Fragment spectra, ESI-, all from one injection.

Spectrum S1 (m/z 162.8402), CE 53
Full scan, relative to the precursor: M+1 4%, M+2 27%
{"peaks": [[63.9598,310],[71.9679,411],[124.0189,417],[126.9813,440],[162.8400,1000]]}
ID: Reads as inorganic or metal-containing ion. Estimated probability 0.65. Retention 19.1 min.

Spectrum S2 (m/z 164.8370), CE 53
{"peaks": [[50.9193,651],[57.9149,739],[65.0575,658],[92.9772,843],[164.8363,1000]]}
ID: Reads as inorganic or metal-containing ion. Estimated probability 0.65. Retention 19.3 min.

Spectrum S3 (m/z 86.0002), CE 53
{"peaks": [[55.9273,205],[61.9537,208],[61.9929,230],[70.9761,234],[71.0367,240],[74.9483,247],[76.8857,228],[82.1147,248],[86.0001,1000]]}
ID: Reads as inorganic or metal-containing ion. Estimated probability 0.65. Retention 19.7 min.

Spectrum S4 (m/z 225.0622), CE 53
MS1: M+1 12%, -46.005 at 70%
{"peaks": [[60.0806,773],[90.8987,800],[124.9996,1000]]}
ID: Ion formula probably C8H9N4O4-. Retention 23.3 min.

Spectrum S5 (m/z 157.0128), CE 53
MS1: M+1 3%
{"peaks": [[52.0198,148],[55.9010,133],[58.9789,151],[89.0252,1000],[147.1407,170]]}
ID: Unassigned. Retention 23.8 min.

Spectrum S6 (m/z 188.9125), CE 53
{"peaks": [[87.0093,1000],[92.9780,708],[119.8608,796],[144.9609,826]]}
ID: Reads as inorganic or metal-containing ion. Estimated probability 0.65. The spectrum may be mixed. Retention 24.2 min.

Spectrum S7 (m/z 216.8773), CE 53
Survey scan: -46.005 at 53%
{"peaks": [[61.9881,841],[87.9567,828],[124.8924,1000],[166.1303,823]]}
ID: Reads as inorganic or metal-containing ion. Estimated probability 0.65. Retention 26.8 min.

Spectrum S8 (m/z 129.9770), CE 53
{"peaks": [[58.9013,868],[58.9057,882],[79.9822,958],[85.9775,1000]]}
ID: Reads as inorganic or metal-containing ion. Estimated probability 0.65. The spectrum may be mixed. Retention 28.9 min.

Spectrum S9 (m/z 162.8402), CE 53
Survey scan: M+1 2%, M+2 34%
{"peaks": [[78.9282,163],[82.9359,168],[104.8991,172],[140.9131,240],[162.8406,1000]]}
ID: Reads as inorganic or metal-containing ion. Estimated probability 0.65. Retention 29.5 min.

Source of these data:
Organism: Rattus norvegicus
Acquired on: Thermo Q Exactive Orbitrap
Preparation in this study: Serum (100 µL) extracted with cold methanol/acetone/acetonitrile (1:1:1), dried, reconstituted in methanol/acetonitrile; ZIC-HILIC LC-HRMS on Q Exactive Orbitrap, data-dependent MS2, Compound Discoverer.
Time: 3 weeks treatment
Material: serum
Treatment: vehicle (saline)
Health: control (group housed)
Sample metadata: group: Control
Dataset: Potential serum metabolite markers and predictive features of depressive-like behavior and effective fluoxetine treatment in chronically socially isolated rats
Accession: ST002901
